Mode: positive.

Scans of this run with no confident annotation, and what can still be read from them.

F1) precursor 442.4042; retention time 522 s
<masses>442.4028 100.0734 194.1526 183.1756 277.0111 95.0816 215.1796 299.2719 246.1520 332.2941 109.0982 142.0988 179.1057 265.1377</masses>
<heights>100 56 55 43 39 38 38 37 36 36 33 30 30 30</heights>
Ion formula probably C30H52NO+. A better scan would help confirm this. Some main peaks are unassigned, so the spectrum may be mixed.

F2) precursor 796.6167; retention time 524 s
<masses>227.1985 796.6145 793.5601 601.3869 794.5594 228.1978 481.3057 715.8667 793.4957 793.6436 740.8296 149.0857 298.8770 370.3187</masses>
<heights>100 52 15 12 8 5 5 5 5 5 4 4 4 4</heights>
Composition C42H86NO12+; not identified further. A better scan would help confirm this.

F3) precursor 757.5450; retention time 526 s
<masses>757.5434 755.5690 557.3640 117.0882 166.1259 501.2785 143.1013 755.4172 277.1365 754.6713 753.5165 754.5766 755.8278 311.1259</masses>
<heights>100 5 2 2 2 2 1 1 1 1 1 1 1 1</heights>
Ion formula probably C40H78NaO11+. Another ion of the same compound would help confirm this.

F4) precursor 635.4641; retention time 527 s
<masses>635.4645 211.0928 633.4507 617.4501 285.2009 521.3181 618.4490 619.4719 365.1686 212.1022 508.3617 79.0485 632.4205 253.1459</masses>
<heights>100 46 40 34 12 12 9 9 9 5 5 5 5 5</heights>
Ion formula probably C41H63O5+. A better scan would help confirm this.

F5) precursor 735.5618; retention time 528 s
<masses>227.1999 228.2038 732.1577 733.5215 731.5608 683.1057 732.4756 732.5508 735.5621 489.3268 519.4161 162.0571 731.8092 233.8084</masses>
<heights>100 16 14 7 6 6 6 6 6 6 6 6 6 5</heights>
Ion formula probably C40H79O11+. A better scan would help confirm this. (p = 0.73).
Structure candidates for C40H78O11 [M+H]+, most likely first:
- CCCCCCCCCCCC(=O)OCCOCCOCCOCCOCCOCCOCCOCCOC(=O)CCCCCCCCCCC: 14%
- none of these: 86%
Annotated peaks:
- 735.5621 = C40H79O11+ precursor
- 227.1999 = C14H27O2+

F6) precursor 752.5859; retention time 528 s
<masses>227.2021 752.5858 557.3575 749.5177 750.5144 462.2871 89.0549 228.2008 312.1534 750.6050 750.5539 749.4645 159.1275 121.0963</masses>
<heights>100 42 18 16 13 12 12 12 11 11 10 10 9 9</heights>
Ion formula probably C40H82NO11+. A better scan would help confirm this.

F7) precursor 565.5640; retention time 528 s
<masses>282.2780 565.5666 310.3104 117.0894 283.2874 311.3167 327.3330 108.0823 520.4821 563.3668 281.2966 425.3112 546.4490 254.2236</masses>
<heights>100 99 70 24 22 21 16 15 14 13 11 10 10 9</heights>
[M+H]+ of C36H72N2O2; a weak lead is N-[2-(hexadecanoylamino)ethyl]octadecanamide, CCCCCCCCCCCCCCCCCC(=O)NCCNC(=O)CCCCCCCCCCCCCCC or something close to it. A better scan would help confirm this. (p = 0.61).
Structure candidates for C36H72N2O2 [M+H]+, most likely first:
- N-[2-(hexadecanoylamino)ethyl]octadecanamide, CCCCCCCCCCCCCCCCCC(=O)NCCNC(=O)CCCCCCCCCCCCCCC: 61%
- none of these: 39%
Annotated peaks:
- 565.5666 = C36H73N2O2+ precursor
- 310.3104 = C20H40NO+
- 282.2780 = C18H36NO+

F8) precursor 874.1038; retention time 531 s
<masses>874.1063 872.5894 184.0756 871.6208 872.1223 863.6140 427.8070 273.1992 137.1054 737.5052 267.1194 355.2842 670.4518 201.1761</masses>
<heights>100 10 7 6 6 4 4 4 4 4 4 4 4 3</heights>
Ion formula probably C25H40KN7O17P3S+.

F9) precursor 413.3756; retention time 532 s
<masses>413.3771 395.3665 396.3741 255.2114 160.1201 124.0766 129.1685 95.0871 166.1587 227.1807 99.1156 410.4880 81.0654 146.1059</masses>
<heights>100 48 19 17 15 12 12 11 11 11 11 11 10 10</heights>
Composition C29H49O+; not identified further. A better scan would help confirm this.

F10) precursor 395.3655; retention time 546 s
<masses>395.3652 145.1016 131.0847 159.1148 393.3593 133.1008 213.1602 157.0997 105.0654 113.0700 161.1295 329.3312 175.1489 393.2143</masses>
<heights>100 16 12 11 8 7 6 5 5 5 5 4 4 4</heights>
Composition C29H47+; not identified further. A better scan would help confirm this.

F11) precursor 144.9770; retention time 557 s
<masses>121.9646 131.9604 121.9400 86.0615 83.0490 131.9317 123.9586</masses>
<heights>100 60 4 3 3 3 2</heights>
Likely inorganic or metal-containing ion. (p = 0.80)

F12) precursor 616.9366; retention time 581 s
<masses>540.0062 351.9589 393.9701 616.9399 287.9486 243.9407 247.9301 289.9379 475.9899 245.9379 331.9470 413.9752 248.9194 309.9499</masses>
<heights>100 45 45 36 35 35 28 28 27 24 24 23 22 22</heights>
Likely inorganic or metal-containing ion. (p = 0.65)

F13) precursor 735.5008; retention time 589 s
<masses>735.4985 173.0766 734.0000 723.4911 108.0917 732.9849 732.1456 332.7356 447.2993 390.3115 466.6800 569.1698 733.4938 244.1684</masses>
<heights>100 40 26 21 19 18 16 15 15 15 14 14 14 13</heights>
Ion formula probably C42H71O10+. A better scan would help confirm this.

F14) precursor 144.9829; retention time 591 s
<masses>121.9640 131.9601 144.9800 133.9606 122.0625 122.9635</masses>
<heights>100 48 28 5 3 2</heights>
Likely inorganic or metal-containing ion. (p = 0.80)

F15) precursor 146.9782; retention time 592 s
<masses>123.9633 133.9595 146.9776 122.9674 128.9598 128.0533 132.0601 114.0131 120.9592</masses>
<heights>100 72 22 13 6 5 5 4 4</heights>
Likely inorganic or metal-containing ion. (p = 0.80)

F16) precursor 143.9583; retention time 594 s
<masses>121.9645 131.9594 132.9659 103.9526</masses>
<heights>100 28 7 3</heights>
Likely inorganic or metal-containing ion. (p = 0.80)

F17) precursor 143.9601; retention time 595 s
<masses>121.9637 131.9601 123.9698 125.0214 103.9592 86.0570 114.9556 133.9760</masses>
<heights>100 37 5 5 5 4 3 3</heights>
Likely inorganic or metal-containing ion. A better scan would help confirm this. (p = 0.73)

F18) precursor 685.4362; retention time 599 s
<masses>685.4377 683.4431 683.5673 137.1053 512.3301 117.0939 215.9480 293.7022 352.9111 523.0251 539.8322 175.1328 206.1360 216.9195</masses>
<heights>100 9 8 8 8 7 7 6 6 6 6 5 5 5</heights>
Composition C42H63NaO4P+; not identified further. Another ion of the same compound would help confirm this.

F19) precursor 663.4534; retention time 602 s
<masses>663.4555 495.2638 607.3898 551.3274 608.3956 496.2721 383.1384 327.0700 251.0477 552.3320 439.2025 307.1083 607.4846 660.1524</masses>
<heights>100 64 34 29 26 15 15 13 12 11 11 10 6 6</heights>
[M+H]+ of C42H63O4P; a weak lead is Tris(2,4-di-tert-butylphenyl)phosphate, CC(C)(C)c1ccc(OP(=O)(Oc2ccc(C(C)(C)C)cc2C(C)(C)C)Oc2ccc(C(C)(C)C)cc2C(C)(C)C)c(C(C)(C)C)c1 or something close to it. Class: Organic phosphoric acids and derivatives. (p = 0.58).
Structure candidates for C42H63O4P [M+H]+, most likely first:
- Tris(2,4-di-tert-butylphenyl)phosphate, CC(C)(C)c1ccc(OP(=O)(Oc2ccc(C(C)(C)C)cc2C(C)(C)C)Oc2ccc(C(C)(C)C)cc2C(C)(C)C)c(C(C)(C)C)c1: 42%
- tris(2,3-ditert-butylphenyl) phosphate, CC(C)(C)c1cccc(OP(=O)(Oc2cccc(C(C)(C)C)c2C(C)(C)C)Oc2cccc(C(C)(C)C)c2C(C)(C)C)c1C(C)(C)C: 5%
- tris(2,6-ditert-butylphenyl) phosphate, CC(C)(C)c1cccc(C(C)(C)C)c1OP(=O)(Oc1c(C(C)(C)C)cccc1C(C)(C)C)Oc1c(C(C)(C)C)cccc1C(C)(C)C: 4%
- tris(2,5-ditert-butylphenyl) phosphate, CC(C)(C)c1ccc(C(C)(C)C)c(OP(=O)(Oc2cc(C(C)(C)C)ccc2C(C)(C)C)Oc2cc(C(C)(C)C)ccc2C(C)(C)C)c1: 3%
- none of these: 46%
Annotated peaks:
- 663.4555 = C42H64O4P+ precursor
- 608.3956 = C38H57O4P+•
- 607.3898 = C38H56O4P+ loss of C4H8
- 551.3274 = C34H48O4P+ loss of C8H16
- 496.2721 = C30H41O4P+•
- 495.2638 = C30H40O4P+ loss of C12H24
- 439.2025 = C26H32O4P+
- 383.1384 = C22H24O4P+
- 307.1083 = C16H20O4P+

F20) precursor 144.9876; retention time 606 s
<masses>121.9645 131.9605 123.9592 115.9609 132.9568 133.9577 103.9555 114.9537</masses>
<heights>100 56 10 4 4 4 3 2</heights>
Likely inorganic or metal-containing ion. (p = 0.80)

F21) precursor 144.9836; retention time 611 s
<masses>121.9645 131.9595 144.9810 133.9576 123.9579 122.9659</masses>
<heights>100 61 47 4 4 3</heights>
Likely inorganic or metal-containing ion. (p = 0.80)

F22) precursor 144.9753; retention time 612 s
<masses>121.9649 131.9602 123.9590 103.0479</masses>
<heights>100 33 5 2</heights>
Likely inorganic or metal-containing ion. A better scan would help confirm this. (p = 0.67)

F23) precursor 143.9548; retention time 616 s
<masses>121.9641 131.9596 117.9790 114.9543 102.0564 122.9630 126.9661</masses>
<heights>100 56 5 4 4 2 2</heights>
Likely inorganic or metal-containing ion. (p = 0.80)

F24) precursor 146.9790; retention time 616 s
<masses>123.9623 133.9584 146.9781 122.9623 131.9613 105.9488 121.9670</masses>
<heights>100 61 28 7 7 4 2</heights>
Likely inorganic or metal-containing ion. (p = 0.80)

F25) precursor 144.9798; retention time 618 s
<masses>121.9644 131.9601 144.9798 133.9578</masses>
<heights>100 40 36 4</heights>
Likely inorganic or metal-containing ion. (p = 0.80)

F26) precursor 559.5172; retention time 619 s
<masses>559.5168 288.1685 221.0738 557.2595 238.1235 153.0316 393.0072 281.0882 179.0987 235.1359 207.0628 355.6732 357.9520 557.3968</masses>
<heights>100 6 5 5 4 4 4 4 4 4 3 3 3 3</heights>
Ion formula probably C34H68N2NaO2+. Another ion of the same compound would help confirm this.

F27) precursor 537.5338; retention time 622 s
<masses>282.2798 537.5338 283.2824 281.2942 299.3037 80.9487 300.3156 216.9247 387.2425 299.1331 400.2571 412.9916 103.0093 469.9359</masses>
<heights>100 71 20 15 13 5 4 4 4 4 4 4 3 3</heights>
Likely formula C34H68N2O2 ([M+H]+, ion C34H69N2O2+). A better scan would help confirm this. (p = 0.76).
Structure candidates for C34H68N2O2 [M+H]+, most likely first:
- N-[2-(hexadecanoylamino)ethyl]hexadecanamide, CCCCCCCCCCCCCCCC(=O)NCCNC(=O)CCCCCCCCCCCCCCC: 25%
- 2-hexyl-N-[2-(2-hexyldecanoylamino)ethyl]decanamide, CCCCCCCCC(CCCCCC)C(=O)NCCNC(=O)C(CCCCCC)CCCCCCCC: 6%
- none of these: 69%
Annotated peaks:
- 537.5338 = C34H69N2O2+ precursor
- 299.3037 = C18H39N2O+
- 282.2798 = C18H36NO+
- 281.2942 = C18H37N2+

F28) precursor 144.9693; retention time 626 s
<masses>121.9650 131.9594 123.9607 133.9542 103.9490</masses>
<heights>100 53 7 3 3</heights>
Likely inorganic or metal-containing ion. (p = 0.80)

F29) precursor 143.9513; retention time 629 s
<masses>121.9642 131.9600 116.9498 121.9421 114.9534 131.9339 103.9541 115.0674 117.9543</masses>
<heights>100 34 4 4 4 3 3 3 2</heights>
Likely inorganic or metal-containing ion. (p = 0.80)
